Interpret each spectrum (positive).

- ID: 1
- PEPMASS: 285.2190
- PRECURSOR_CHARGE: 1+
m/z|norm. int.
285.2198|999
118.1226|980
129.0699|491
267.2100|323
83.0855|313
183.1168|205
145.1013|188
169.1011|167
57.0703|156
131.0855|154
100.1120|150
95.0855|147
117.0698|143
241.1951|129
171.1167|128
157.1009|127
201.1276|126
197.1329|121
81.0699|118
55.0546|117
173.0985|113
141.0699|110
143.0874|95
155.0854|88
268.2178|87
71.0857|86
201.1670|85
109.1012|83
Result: Ion formula C20H29O+; adduct and structure open. This scan alone may not settle the call. Elutes at 5.3 min.
Peak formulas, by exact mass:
- m/z 55.0546 C4H7+
- m/z 57.0703 C4H9+
- m/z 71.0857 C5H11+
- m/z 81.0699 C6H9+
- m/z 83.0855 C6H11+
- m/z 95.0855 C7H11+
- m/z 109.1012 C8H13+
- m/z 117.0698 C9H9+
- m/z 129.0699 C10H9+
- m/z 131.0855 C10H11+
- m/z 141.0699 C11H9+
- m/z 145.1013 C11H13+
- m/z 155.0854 C12H11+
- m/z 157.1009 C12H13+
- m/z 169.1011 C13H13+
- m/z 171.1167 C13H15+
- m/z 183.1168 C14H15+
- m/z 197.1329 C15H17+
- m/z 201.1276 C14H17O+
- m/z 241.1951 C18H25+
- m/z 267.2100 C20H27+
- m/z 285.2198 precursor

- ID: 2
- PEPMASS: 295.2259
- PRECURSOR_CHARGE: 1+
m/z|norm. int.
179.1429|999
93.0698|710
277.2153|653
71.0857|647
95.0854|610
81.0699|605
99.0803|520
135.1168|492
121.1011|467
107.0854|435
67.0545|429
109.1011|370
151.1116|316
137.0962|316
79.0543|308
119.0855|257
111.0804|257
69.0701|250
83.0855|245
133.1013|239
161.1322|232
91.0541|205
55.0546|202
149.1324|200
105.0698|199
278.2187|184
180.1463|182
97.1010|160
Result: Ion C18H31O3+, likely [M+H]+ of C18H30O3; structure open. Class: Fatty Acyls. Elutes at 5.3 min.
Peak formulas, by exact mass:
- m/z 55.0546 C4H7+
- m/z 67.0545 C5H7+
- m/z 69.0701 C5H9+
- m/z 71.0857 C5H11+
- m/z 79.0543 C6H7+
- m/z 81.0699 C6H9+
- m/z 83.0855 C6H11+
- m/z 91.0541 C7H7+
- m/z 93.0698 C7H9+
- m/z 95.0854 C7H11+
- m/z 97.1010 C7H13+
- m/z 99.0803 C6H11O+
- m/z 105.0698 C8H9+
- m/z 107.0854 C8H11+
- m/z 109.1011 C8H13+
- m/z 111.0804 C7H11O+
- m/z 119.0855 C9H11+
- m/z 121.1011 C9H13+
- m/z 133.1013 C10H13+
- m/z 135.1168 C10H15+
- m/z 137.0962 C9H13O+
- m/z 149.1324 C11H17+
- m/z 151.1116 C10H15O+
- m/z 161.1322 C12H17+
- m/z 179.1429 C12H19O+
- m/z 277.2153 C18H29O2+

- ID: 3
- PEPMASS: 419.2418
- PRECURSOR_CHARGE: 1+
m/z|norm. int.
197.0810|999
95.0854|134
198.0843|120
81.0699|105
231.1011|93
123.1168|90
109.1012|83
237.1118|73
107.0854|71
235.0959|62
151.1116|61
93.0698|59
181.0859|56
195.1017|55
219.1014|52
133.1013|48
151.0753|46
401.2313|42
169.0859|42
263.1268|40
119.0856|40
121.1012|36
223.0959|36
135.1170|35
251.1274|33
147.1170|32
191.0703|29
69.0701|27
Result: Ion C24H35O6+, likely [M+H]+ of C24H34O6; structure open. Class: Prenol lipids. Elutes at 5.4 min.
Peak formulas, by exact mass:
- m/z 81.0699 C6H9+
- m/z 93.0698 C7H9+
- m/z 95.0854 C7H11+
- m/z 107.0854 C8H11+
- m/z 109.1012 C8H13+
- m/z 123.1168 C9H15+
- m/z 133.1013 C10H13+
- m/z 151.0753 C9H11O2+
- m/z 151.1116 C10H15O+
- m/z 169.0859 C9H13O3+
- m/z 181.0859 C10H13O3+
- m/z 195.1017 C11H15O3+
- m/z 197.0810 C10H13O4+
- m/z 219.1014 C13H15O3+
- m/z 231.1011 C14H15O3+
- m/z 235.0959 C13H15O4+
- m/z 237.1118 C13H17O4+
- m/z 401.2313 C24H33O5+
Chance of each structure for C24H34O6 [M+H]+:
- COC1=C(OC)C(=O)C(CC=C(C)CCC=C(C)CCCC(C)C(=O)O)=C(C)C1=O (in silico) 0.11
- not listed 0.89

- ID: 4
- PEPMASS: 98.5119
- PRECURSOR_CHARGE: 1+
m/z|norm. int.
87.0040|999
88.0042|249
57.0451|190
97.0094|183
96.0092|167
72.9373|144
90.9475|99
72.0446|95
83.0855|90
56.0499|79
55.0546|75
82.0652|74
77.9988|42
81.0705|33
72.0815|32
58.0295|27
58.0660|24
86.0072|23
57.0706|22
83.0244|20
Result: No confident match or formula. Elutes at 5.2 min.

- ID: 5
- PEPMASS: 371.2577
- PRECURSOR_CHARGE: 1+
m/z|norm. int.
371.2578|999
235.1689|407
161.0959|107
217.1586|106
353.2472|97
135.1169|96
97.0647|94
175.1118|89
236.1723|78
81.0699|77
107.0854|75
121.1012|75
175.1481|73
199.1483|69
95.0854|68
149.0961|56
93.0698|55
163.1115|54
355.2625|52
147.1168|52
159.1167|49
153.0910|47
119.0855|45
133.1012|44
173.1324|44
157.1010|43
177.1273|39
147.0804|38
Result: [M+H]+ of C24H34O3, probably 3-oxochola-4,6-dien-24-oate, CC(CCC(=O)O)C1CCC2C3C=CC4=CC(=O)CCC4(C)C3CCC12C. Elutes at 5.2 min.
Peak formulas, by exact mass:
- m/z 81.0699 C6H9+
- m/z 93.0698 C7H9+
- m/z 95.0854 C7H11+
- m/z 97.0647 C6H9O+
- m/z 107.0854 C8H11+
- m/z 119.0855 C9H11+
- m/z 121.1012 C9H13+
- m/z 133.1012 C10H13+
- m/z 135.1169 C10H15+
- m/z 147.0804 C10H11O+
- m/z 147.1168 C11H15+
- m/z 149.0961 C10H13O+
- m/z 153.0910 C9H13O2+
- m/z 157.1010 C12H13+
- m/z 159.1167 C12H15+
- m/z 161.0959 C11H13O+
- m/z 163.1115 C11H15O+
- m/z 173.1324 C13H17+
- m/z 175.1118 C12H15O+
- m/z 175.1481 C13H19+
- m/z 177.1273 C12H17O+
- m/z 199.1483 C15H19+
- m/z 217.1586 C15H21O+
- m/z 235.1689 C15H23O2+
- m/z 353.2472 C24H33O2+
- m/z 371.2578 precursor
Chance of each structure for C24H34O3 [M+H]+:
- 3-oxochola-4,6-dien-24-oate, CC(CCC(=O)O)C1CCC2C3C=CC4=CC(=O)CCC4(C)C3CCC12C 0.86
- C=CCC1CC2=CC(=O)CCC2(C)C2CCC3(C)C(CC(=O)O)CCC3C12 0.03
- not listed 0.11

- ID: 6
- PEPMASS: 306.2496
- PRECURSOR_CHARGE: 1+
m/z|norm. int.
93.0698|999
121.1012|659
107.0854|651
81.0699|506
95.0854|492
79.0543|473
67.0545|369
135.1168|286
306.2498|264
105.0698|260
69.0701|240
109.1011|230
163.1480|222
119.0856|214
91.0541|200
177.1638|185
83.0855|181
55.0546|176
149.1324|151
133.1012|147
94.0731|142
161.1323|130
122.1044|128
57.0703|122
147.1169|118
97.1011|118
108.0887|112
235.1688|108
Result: Small ions: 109.1011 C8H13+, 105.0698 C8H9+, 97.1011 C7H13+, 95.0854 C7H11+, 93.0698 C7H9+, 91.0541 C7H7+, 83.0855 C6H11+, 81.0699 C6H9+, 79.0543 C6H7+, 69.0701 C5H9+, 67.0545 C5H7+, 57.0703 C4H9+, 55.0546 C4H7+. Possible markers: 91.0541 (benzyl or tropylium). Elutes at 5.4 min.

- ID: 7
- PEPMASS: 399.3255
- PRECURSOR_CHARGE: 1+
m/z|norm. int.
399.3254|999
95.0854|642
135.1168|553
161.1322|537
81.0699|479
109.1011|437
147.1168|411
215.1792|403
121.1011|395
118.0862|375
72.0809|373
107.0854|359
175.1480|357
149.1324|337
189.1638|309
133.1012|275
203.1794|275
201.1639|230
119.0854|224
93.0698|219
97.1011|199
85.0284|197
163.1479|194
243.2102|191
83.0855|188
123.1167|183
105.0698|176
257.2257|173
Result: Ion C27H43O2+, likely [M+H-2H2O]+ of C27H46O4; structure open. Elutes at 5.4 min.
Peak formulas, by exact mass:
- m/z 81.0699 C6H9+
- m/z 83.0855 C6H11+
- m/z 85.0284 C4H5O2+
- m/z 93.0698 C7H9+
- m/z 95.0854 C7H11+
- m/z 97.1011 C7H13+
- m/z 105.0698 C8H9+
- m/z 107.0854 C8H11+
- m/z 109.1011 C8H13+
- m/z 119.0854 C9H11+
- m/z 121.1011 C9H13+
- m/z 123.1167 C9H15+
- m/z 133.1012 C10H13+
- m/z 135.1168 C10H15+
- m/z 147.1168 C11H15+
- m/z 149.1324 C11H17+
- m/z 161.1322 C12H17+
- m/z 163.1479 C12H19+
- m/z 175.1480 C13H19+
- m/z 189.1638 C14H21+
- m/z 201.1639 C15H21+
- m/z 203.1794 C15H23+
- m/z 215.1792 C16H23+
- m/z 243.2102 C18H27+
- m/z 257.2257 C19H29+
- m/z 399.3254 precursor
Chance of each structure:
- 3beta,7beta-Dihydroxy-5beta-cholestan-26-oic acid, CC(CCCC(C)C1CCC2C3C(O)CC4CC(O)CCC4(C)C3CCC12C)C(=O)O as [M+H-2H2O]+ 0.21
- 3-hydroxy-5-cholestenoic acid, CC(CCCC(C)C1CCC2C3CC=C4CC(O)CCC4(C)C3CCC12C)C(=O)O as [M+H-H2O]+ 0.20
- not listed 0.59

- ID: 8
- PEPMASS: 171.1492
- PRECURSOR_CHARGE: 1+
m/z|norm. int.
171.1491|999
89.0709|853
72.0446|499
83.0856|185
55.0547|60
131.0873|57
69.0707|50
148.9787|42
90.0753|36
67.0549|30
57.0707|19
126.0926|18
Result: Ion C9H19N2O+, likely [M+H]+ of C9H18N2O; structure open. Elutes at 5.1 min.
Peak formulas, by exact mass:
- m/z 55.0547 C4H7+
- m/z 69.0707 C5H9+
- m/z 72.0446 C3H6NO+
- m/z 83.0856 C6H11+
- m/z 89.0709 C3H9N2O+
- m/z 171.1491 precursor
Chance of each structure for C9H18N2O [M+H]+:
- 3-Cyclohexyl-1,1-dimethylurea, CN(C)C(=O)NC1CCCCC1 0.48
- not listed 0.52

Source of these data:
Organism: Mus musculus
Acquired on: Q Exactive
Sample metadata: material: feces; genotype: Ldlr knockout; medium: high-fat diet; method: RPLC positive mode Q Exactive; treatment: air (control); time: age 15.5 weeks; health: healthy
Data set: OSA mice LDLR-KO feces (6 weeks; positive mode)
